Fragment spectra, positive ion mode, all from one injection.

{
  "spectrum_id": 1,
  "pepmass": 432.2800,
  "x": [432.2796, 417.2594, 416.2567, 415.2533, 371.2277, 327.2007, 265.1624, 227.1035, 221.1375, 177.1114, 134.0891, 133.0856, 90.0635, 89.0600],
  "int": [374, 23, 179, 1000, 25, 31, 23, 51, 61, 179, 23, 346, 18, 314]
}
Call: Likely Nonaethylene glycol, OCCOCCOCCOCCOCCOCCOCCOCCOCCO (C18H38O10, [M+NH4]+). Likely class: Organooxygen compounds. Retention 2.6 min.
Ranked candidates for C18H38O10 [M+NH4]+: Nonaethylene glycol, OCCOCCOCCOCCOCCOCCOCCOCCOCCO, p=0.87; none of these, p=0.13
Annotated peaks: m/z 89.0600 C4H9O2+ (piece *CCOCCO); m/z 133.0856 C6H13O3+ (piece *CCOCCOCCO); m/z 177.1114 C8H17O4+ (piece *CCOCCOCCOCCO); m/z 221.1375 C10H21O5+ (piece *CCOCCOCCOCCOCCO); m/z 415.2533 C18H39O10+; m/z 432.2796 precursor

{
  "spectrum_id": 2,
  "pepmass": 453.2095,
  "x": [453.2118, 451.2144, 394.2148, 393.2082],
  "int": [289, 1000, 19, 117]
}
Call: Composition C18H38KO10+; not identified further. This ion alone may not settle the call. Some main peaks are unassigned, so the spectrum may be mixed. Retention 2.6 min.

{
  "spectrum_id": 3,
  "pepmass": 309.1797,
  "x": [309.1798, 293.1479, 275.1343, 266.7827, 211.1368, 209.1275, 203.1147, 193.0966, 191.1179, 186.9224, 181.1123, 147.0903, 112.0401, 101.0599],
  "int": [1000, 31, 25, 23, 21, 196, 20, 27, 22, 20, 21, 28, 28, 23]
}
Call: C16H25N2O4+; most likely C16H24N2O4 as [M+H]+. No structure assigned. A better scan would help confirm this. Retention 2.4 min.
Annotated peaks: m/z 101.0599 C5H9O2+; m/z 112.0401 C5H6NO2+; m/z 191.1179 C11H15N2O+; m/z 193.0966 C10H13N2O2+; m/z 209.1275 C11H17N2O2+; m/z 293.1479 C15H21N2O4+; m/z 309.1798 precursor

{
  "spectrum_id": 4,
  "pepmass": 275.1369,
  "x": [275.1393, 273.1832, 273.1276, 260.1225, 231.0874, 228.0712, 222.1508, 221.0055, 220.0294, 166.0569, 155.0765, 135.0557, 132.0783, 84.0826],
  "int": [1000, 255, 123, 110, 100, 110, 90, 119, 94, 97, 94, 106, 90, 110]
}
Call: Best ion formula, uncertain: C15H19N2O3+. A better scan would help confirm this. Retention 2.5 min.

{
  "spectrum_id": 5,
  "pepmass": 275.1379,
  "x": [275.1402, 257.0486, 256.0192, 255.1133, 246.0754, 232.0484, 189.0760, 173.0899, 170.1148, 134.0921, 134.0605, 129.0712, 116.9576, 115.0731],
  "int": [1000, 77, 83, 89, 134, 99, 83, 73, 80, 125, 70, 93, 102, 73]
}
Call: Best ion formula, uncertain: C15H19N2O3+. A better scan would help confirm this. Retention 2.5 min.

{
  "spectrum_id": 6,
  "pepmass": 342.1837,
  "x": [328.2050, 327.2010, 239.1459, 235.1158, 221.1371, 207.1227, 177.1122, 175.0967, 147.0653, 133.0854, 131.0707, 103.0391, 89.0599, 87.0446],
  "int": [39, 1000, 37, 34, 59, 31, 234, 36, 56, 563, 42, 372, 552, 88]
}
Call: Likely magnesium adduct ion: MgC18H28N3S+. Retention 2.4 min.

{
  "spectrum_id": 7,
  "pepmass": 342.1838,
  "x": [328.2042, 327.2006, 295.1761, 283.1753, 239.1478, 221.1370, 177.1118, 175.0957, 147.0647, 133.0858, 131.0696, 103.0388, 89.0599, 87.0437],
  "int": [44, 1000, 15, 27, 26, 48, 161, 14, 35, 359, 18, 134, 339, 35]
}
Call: Likely magnesium adduct ion: MgC18H28N3S+. Retention 2.4 min.

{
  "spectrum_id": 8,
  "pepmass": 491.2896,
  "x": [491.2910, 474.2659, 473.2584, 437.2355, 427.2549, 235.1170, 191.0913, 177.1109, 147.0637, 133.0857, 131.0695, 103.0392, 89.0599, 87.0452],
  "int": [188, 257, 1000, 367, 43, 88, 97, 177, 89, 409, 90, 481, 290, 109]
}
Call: Best ion formula, uncertain: C28H44O5P+. The call may need more than this one scan. Retention 2.8 min.

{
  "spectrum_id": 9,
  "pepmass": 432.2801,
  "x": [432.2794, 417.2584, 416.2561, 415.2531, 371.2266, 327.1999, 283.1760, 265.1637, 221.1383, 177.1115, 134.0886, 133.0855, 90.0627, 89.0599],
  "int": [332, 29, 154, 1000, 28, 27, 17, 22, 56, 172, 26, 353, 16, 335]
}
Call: Likely Nonaethylene glycol, OCCOCCOCCOCCOCCOCCOCCOCCOCCO (C18H38O10, [M+NH4]+). Retention 2.6 min.
Ranked candidates for C18H38O10 [M+NH4]+: Nonaethylene glycol, OCCOCCOCCOCCOCCOCCOCCOCCOCCO, p=0.87; none of these, p=0.13
Annotated peaks: m/z 89.0599 C4H9O2+ (piece *CCOCCO); m/z 133.0855 C6H13O3+ (piece *CCOCCOCCO); m/z 177.1115 C8H17O4+ (piece *CCOCCOCCOCCO); m/z 221.1383 C10H21O5+ (piece *CCOCCOCCOCCOCCO); m/z 415.2531 C18H39O10+; m/z 432.2794 precursor

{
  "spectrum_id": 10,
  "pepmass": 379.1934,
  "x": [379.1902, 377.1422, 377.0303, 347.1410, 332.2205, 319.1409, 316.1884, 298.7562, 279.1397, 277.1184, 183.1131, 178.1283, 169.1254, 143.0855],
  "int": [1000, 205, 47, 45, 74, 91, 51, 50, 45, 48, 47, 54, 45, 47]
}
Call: By mass alone: 143.0855 C11H11+. Retention 2.5 min.

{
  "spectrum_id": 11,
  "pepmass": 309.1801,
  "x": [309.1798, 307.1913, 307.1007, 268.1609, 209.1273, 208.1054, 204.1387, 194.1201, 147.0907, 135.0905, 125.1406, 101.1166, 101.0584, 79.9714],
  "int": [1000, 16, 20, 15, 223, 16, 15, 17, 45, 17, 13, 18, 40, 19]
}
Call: C16H25N2O4+; most likely C16H24N2O4 as [M+H]+. No structure assigned. A better scan would help confirm this. Retention 2.5 min.
Annotated peaks: m/z 135.0905 C8H11N2+; m/z 147.0907 C9H11N2+; m/z 204.1387 C13H18NO+; m/z 209.1273 C11H17N2O2+; m/z 309.1798 precursor

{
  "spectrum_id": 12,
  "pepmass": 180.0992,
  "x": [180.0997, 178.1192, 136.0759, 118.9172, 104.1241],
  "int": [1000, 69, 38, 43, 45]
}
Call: Best ion formula, uncertain: C8H15NNaO2+. A better scan would help confirm this. Retention 2.3 min.

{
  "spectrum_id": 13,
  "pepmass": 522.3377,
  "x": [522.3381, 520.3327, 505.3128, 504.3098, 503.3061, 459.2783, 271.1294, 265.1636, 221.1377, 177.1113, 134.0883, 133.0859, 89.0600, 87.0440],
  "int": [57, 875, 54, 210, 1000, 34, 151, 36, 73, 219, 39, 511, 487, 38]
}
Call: By mass alone: 133.0859 C6H13O3+, 89.0600 C4H9O2+. Retention 2.8 min.

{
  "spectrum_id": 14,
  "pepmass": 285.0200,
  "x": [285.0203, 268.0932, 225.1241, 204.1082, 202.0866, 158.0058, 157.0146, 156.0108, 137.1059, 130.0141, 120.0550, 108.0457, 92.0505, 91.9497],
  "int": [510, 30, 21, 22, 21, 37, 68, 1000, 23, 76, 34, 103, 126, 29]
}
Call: Likely Sulfachloropyridazine, Nc1ccc(S(=O)(=O)Nc2ccc(Cl)nn2)cc1 or a close isomer (C10H9ClN4O2S, [M+H]+). Likely class: Benzene and substituted derivatives. A better scan would help confirm this. Retention 2.8 min.
Ranked candidates for C10H9ClN4O2S [M+H]+: Sulfaclozine, Nc1ccc(S(=O)(=O)Nc2cncc(Cl)n2)cc1, p=0.30; Sulfachloropyridazine, Nc1ccc(S(=O)(=O)Nc2ccc(Cl)nn2)cc1, p=0.23; sulfachlorpyrazine, Nc1ccc(S(=O)(=O)Nc2cnc(Cl)cn2)cc1, p=0.03; none of these, p=0.44
Annotated peaks: m/z 156.0108 C6H6NO2S+; m/z 285.0203 precursor

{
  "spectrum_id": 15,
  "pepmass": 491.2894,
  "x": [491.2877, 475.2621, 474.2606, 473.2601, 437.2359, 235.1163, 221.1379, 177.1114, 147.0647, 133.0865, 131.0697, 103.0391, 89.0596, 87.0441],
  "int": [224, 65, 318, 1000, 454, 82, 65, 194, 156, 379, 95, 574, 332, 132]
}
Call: Best ion formula, uncertain: C28H44O5P+. The call may need more than this one scan. Retention 2.8 min.

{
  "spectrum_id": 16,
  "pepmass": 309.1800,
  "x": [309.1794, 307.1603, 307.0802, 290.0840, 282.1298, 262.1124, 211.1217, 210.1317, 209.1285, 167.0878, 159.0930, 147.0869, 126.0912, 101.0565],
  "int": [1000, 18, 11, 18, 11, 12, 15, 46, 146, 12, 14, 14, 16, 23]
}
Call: C16H25N2O4+; most likely C16H24N2O4 as [M+H]+. No structure assigned. A better scan would help confirm this. Retention 2.5 min.
Annotated peaks: m/z 126.0912 C7H12NO+; m/z 209.1285 C11H17N2O2+; m/z 211.1217 C14H15N2+; m/z 309.1794 precursor

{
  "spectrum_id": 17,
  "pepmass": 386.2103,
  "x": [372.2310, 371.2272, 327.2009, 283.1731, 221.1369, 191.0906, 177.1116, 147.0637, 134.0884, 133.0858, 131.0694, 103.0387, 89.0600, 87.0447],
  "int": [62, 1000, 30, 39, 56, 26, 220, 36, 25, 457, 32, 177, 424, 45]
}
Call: Likely magnesium adduct ion: MgC13H34N2O9+. Retention 2.5 min.

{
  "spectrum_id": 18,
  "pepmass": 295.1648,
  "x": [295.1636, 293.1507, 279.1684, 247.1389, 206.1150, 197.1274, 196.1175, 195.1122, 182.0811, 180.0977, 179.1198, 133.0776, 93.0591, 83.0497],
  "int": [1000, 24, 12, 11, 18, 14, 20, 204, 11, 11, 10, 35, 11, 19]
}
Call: C15H23N2O4+; most likely C15H22N2O4 as [M+H]+. No structure assigned. Retention 2.3 min.
Annotated peaks: m/z 83.0497 C5H7O+; m/z 182.0811 C9H12NO3+; m/z 195.1122 C10H15N2O2+; m/z 197.1274 C10H17N2O2+; m/z 295.1636 precursor

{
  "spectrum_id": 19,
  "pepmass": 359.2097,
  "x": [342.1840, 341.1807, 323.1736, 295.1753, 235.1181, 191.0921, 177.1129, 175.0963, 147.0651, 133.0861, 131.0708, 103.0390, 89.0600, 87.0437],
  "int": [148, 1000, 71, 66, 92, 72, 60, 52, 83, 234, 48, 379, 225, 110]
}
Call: Likely magnesium adduct ion: MgC17H35O4S+. Retention 2.4 min.

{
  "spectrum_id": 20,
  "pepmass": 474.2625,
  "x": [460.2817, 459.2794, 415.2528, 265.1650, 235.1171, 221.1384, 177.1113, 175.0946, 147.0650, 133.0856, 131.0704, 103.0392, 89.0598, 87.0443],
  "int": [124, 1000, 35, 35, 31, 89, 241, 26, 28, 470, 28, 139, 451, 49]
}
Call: By mass alone: 103.0392 C4H7O3+, 89.0598 C4H9O2+. Retention 2.8 min.

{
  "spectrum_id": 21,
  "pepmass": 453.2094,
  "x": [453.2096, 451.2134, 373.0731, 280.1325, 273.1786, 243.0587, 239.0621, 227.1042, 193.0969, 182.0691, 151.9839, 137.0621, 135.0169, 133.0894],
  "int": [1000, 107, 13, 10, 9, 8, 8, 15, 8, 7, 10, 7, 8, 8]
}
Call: Best ion formula, uncertain: C24H31F2O6+. A better scan would help confirm this. Retention 2.6 min.

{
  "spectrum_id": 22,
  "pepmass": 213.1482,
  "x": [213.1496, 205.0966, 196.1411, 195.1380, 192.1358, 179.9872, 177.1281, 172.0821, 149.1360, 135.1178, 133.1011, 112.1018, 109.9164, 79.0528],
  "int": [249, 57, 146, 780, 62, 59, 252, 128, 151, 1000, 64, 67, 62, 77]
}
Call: Composition C12H21O3+; not identified further. A better scan would help confirm this. Retention 2.7 min.

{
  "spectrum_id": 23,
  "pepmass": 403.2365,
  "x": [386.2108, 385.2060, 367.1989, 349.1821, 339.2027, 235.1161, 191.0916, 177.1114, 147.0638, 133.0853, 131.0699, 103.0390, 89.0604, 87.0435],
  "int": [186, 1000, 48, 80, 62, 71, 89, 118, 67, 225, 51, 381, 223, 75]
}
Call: Likely magnesium adduct ion: MgC14H36N4O6Na+. Retention 2.5 min.

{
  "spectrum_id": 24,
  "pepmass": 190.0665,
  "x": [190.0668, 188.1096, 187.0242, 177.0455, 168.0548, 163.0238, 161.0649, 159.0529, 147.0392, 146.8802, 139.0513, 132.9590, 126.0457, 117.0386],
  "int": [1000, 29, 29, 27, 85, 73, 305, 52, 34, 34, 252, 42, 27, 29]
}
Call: No annotation. Retention 2.4 min.

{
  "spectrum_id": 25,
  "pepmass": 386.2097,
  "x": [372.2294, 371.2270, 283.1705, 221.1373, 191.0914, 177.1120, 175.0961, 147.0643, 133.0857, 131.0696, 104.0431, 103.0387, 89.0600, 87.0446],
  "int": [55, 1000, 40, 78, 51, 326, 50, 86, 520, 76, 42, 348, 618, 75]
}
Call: Likely magnesium adduct ion: MgC13H34N2O9+. Retention 2.5 min.

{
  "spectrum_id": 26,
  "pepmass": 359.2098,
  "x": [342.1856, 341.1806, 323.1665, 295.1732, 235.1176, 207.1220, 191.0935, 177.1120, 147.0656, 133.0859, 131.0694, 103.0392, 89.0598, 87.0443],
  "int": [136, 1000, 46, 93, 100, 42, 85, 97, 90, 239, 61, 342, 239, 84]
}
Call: Likely magnesium adduct ion: MgC17H35O4S+. Retention 2.4 min.

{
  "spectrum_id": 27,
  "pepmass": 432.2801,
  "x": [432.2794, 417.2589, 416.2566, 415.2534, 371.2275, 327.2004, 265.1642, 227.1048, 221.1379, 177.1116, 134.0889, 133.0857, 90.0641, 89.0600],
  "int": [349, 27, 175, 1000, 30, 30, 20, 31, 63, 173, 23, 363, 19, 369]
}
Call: Likely Nonaethylene glycol, OCCOCCOCCOCCOCCOCCOCCOCCOCCO (C18H38O10, [M+NH4]+). Likely class: Organooxygen compounds. Retention 2.6 min.
Ranked candidates for C18H38O10 [M+NH4]+: Nonaethylene glycol, OCCOCCOCCOCCOCCOCCOCCOCCOCCO, p=0.87; none of these, p=0.13
Annotated peaks: m/z 89.0600 C4H9O2+ (piece *CCOCCO); m/z 133.0857 C6H13O3+ (piece *CCOCCOCCO); m/z 177.1116 C8H17O4+ (piece *CCOCCOCCOCCO); m/z 221.1379 C10H21O5+ (piece *CCOCCOCCOCCOCCO); m/z 415.2534 C18H39O10+; m/z 432.2794 precursor

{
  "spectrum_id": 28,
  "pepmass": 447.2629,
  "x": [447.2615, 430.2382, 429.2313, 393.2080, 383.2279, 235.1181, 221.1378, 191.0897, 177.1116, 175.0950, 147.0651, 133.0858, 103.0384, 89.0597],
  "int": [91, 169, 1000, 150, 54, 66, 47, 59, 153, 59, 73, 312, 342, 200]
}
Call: By mass alone: 103.0384 C4H7O3+, 89.0597 C4H9O2+. Retention 2.7 min.

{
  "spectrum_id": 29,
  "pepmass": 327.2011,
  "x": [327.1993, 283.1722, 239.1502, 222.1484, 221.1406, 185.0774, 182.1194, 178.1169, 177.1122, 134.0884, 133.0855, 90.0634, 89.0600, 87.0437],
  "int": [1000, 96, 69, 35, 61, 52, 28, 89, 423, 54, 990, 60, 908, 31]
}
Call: Best structure, with high confidence: heptaethylene glycol, OCCOCCOCCOCCOCCOCCOCCO (C14H30O8, [M+H]+). A better scan would help confirm this. Retention 2.3 min.
Ranked candidates for C14H30O8 [M+H]+: heptaethylene glycol, OCCOCCOCCOCCOCCOCCOCCO, p=0.92; none of these, p=0.08
Annotated peaks: m/z 89.0600 C4H9O2+ (piece *CCOCCO); m/z 133.0855 C6H13O3+ (piece *CCOCCOCCO); m/z 177.1122 C8H17O4+ (piece *CCOCCOCCOCCO); m/z 327.1993 precursor

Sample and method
Organism or sample type: Homo sapiens
Mass spectrometer: maXis
Study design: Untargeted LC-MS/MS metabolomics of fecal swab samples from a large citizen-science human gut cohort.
Material: feces
Clinical group: unhealthy (not otherwise specified)
Extract: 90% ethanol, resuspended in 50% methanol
Project: AmericanGut3K dataset
MassIVE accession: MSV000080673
